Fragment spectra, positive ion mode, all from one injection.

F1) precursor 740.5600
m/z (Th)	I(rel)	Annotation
146.983	57	C2H5NaO4P+
535.512	52	C35H67O3+
557.494	23	C35H66NaO3+
681.487	100	C37H71NaO7P+ loss of C3H9N
740.561	13	C40H80NNaO7P+ precursor
Assignment: Tentatively the lipid PC O-32:1 (C40H80NO7P, [M+Na]+). (p = 0.55). It comes off at 1202 s.

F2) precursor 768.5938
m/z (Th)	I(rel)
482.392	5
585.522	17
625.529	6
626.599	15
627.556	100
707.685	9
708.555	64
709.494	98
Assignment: Best ion formula, uncertain: C44H83NO7P+. Much of the strong signal is not assigned to this ion. It comes off at 1209 s.

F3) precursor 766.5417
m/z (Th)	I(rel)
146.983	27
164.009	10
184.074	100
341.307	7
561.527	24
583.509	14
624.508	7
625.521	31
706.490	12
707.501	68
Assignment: The ion is C43H77NO8P+. It comes off at 1213 s.

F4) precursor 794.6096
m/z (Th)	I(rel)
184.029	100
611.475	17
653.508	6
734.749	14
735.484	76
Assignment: Best ion formula, uncertain: C46H85NO7P+. A better scan would help confirm this. It comes off at 1215 s.

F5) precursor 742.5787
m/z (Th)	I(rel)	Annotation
184.019	56
502.341	4
601.534	100	C36H74O4P+
682.530	17
683.526	17	C39H74NO6P+•
Assignment: Best ion formula, uncertain: C42H81NO7P+. A better scan would help confirm this. (p = 0.72). It comes off at 1216 s.

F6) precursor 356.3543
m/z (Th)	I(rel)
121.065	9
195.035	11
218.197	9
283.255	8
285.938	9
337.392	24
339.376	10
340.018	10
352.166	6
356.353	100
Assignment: The ion is C22H46NO2+. A better scan would help confirm this. It comes off at 1219 s.

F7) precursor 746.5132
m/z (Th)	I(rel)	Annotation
120.967	51
145.999	14	C2H6NNaO3P+
164.009	81	C2H8NNaO4P+
184.074	97
279.270	27	C19H35O+
463.225	36	C23H37NaO6P+
583.512	17	C39H67O3+
605.494	75
703.472	100	C39H69NaO7P+ loss of C2H5N
746.511	11	C41H74NNaO7P+ precursor
Assignment: Best ion formula, uncertain: C41H74NNaO7P+. Likely class: Glycerophospholipids. A better scan would help confirm this. (p = 0.71). It comes off at 1220 s.

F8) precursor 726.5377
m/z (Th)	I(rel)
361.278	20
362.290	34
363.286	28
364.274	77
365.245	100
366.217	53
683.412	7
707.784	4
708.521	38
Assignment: Best ion formula, uncertain: C41H75NO7P+. What was isolated is the M+2 isotope of that ion. It comes off at 1221 s.

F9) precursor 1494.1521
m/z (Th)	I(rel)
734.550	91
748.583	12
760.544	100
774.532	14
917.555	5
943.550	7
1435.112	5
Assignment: Best ion formula, uncertain: C80H164N2NaO16P2+. This ion alone may not settle the call. Much of the strong signal is not assigned to this ion. It comes off at 1230 s.

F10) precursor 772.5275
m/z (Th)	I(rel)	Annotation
95.086	5	C7H11+
120.967	31
145.999	5	C2H6NNaO3P+
164.009	34	C2H8NNaO4P+
184.074	100
279.270	12	C19H35O+
489.240	12	C25H39NaO6P+
609.527	6
631.510	22
729.487	20	C41H71NaO7P+ loss of C2H5N
Assignment: Best ion formula, uncertain: C43H76NNaO7P+. Likely class: Glycerophospholipids. (p = 0.76). It comes off at 1230 s.

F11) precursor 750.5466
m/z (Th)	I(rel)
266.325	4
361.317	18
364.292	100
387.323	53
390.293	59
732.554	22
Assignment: Best ion formula, uncertain: C43H77NO7P+. A better scan would help confirm this. (p = 0.80). It comes off at 1233 s.

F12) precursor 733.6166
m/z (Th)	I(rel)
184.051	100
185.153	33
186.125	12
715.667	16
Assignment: Best ion formula, uncertain: C41H84N2O6P+. What was isolated is the M+2 isotope of that ion. (p = 0.75). It comes off at 1235 s.

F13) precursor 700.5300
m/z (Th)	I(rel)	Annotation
337.253	31	C17H38O4P+
364.227	100	C17H35NO5P+
390.281	14
682.508	17
Assignment: The ion is C39H75NO7P+. Likely class: Glycerophospholipids. A better scan would help confirm this. (p = 0.97). It comes off at 1243 s.

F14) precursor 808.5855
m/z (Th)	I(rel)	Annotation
146.983	100	C2H5NaO4P+
265.255	4	C18H33O+
467.257	7	C23H41NaO6P+
603.539	44	C39H71O4+
625.521	77
749.515	23	C41H75NaO8P+ loss of C3H9N
808.589	9	C44H84NNaO8P+ precursor
Assignment: The ion is C44H84NNaO8P+. Likely class: Glycerophospholipids. (p = 0.95). It comes off at 1246 s.

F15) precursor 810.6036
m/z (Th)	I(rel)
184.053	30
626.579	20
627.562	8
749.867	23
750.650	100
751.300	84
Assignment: Best ion formula, uncertain: C46H85NO8P+. Much of the strong signal is not assigned to this ion. It comes off at 1251 s.

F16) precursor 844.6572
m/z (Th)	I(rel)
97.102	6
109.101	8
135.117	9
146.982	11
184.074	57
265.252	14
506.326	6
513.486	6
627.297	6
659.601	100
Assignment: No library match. No formula scored well. Low-mass fragments fit 109.101 C8H13+, 97.102 C7H13+. It comes off at 1255 s.

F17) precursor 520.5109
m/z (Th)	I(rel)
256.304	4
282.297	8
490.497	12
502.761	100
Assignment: Best ion formula, uncertain: C34H66NO2+. A better scan would help confirm this. Much of the strong signal is not assigned to this ion. It comes off at 1258 s.

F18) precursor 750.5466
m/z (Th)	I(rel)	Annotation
184.074	100	C5H15NO4P+
185.078	26
186.079	10
359.260	11	C23H35O3+
Assignment: Best ion formula, uncertain: C43H77NO7P+. Likely class: Glycerophospholipids. (p = 0.82). It comes off at 1261 s.

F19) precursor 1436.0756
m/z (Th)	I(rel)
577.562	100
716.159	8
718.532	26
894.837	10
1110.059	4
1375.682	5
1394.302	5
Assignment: Best ion formula, uncertain: C78H153N2O16P2+. This ion alone may not settle the call. Much of the strong signal is not assigned to this ion. It comes off at 1264 s.

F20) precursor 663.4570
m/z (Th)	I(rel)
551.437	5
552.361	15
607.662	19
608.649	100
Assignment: The ion is C42H64O4P+. A better scan would help confirm this. Much of the strong signal is not assigned to this ion. It comes off at 1281 s.

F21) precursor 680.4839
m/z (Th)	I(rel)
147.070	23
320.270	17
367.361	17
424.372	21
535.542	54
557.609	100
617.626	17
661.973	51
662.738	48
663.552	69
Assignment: Best ion formula, uncertain: C42H67NO4P+. This ion alone may not settle the call. Much of the strong signal is not assigned to this ion. It comes off at 1283 s.

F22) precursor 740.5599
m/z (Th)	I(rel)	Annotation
95.086	7	C7H11+
146.983	100	C2H5NaO4P+
164.009	8	C2H8NNaO4P+
279.270	35	C19H35O+
535.512	23	C35H67O3+
557.494	11
577.523	6	C37H69O4+
599.505	6
681.488	67	C37H71NaO7P+ loss of C3H9N
740.561	9	C40H80NNaO7P+ precursor
Assignment: Likely formula C40H80NO7P ([M+Na]+, ion C40H80NNaO7P+). Likely class: Glycerophospholipids. (p = 0.88). It comes off at 1285 s.

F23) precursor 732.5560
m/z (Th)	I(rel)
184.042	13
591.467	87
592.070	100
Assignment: The ion is C40H79NO8P+. A better scan would help confirm this. It comes off at 1310 s.

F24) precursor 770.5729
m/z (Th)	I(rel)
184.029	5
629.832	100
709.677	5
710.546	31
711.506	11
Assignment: Best ion formula, uncertain: C43H81NO8P+. Much of the strong signal is not assigned to this ion. It comes off at 1312 s.

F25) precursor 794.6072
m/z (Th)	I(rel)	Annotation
97.102	16	C7H13+
146.983	66	C2H5NaO4P+
164.009	14	C2H8NNaO4P+
184.074	69
589.559	58	C39H73O3+
611.541	36
652.539	12
653.553	40
735.534	100	C41H77NaO7P+ loss of C3H9N
794.607	14	C44H86NNaO7P+ precursor
Assignment: Tentatively the lipid PC O-36:2 (C44H86NO7P, [M+Na]+). (p = 0.63). It comes off at 1314 s.

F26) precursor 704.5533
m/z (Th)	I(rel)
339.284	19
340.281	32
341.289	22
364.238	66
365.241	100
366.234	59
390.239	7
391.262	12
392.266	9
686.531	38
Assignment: Best ion formula, uncertain: C39H77NO7P+. Likely class: Glycerophospholipids. What was isolated is the M+2 isotope of that ion. (p = 0.82). It comes off at 1316 s.

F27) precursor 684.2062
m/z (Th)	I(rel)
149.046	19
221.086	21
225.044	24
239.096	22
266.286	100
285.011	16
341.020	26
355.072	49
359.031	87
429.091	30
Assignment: Reads as siloxane background ion. (p = 0.95). It comes off at 1317 s.

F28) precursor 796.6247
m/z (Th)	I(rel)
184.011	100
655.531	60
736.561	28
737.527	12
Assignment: Best ion formula, uncertain: C46H87NO7P+. A better scan would help confirm this. Much of the strong signal is not assigned to this ion. It comes off at 1318 s.

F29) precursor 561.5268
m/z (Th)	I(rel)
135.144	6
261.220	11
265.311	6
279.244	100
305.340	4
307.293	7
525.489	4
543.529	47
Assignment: Best ion formula, uncertain: C37H69O3+. A better scan would help confirm this. Much of the strong signal is not assigned to this ion. It comes off at 1319 s.

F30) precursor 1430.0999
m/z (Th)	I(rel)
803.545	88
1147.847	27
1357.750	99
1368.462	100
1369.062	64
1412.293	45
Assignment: Best ion formula, uncertain: C78H156N2NaO14P2+. This ion alone may not settle the call. Much of the strong signal is not assigned to this ion. It comes off at 1321 s.

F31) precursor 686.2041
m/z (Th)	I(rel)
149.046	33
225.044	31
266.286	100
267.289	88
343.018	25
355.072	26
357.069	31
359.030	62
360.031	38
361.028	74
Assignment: Reads as siloxane background ion. (p = 0.95). It comes off at 1321 s.

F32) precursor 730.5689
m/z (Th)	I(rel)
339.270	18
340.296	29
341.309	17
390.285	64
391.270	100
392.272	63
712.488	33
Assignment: Best ion formula, uncertain: C41H79NO7P+. What was isolated is the M+2 isotope of that ion. It comes off at 1323 s.

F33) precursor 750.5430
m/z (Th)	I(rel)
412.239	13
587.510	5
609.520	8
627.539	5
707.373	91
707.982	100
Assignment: Best ion formula, uncertain: C41H78NNaO7P+. This ion alone may not settle the call. Much of the strong signal is not assigned to this ion. It comes off at 1325 s.

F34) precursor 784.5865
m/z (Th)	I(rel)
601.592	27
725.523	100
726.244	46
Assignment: Best ion formula, uncertain: C42H84NNaO8P+. Much of the strong signal is not assigned to this ion. It comes off at 1330 s.

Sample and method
Organism or sample type: Homo sapiens
Instrument: LTQ Orbitrap Velos
Study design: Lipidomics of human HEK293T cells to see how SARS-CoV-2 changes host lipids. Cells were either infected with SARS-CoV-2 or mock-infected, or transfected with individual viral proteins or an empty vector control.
Material: cells
Treatment: viral protein NSP9 plasmid
Strain: HEK293T
Time: 48 h
Project: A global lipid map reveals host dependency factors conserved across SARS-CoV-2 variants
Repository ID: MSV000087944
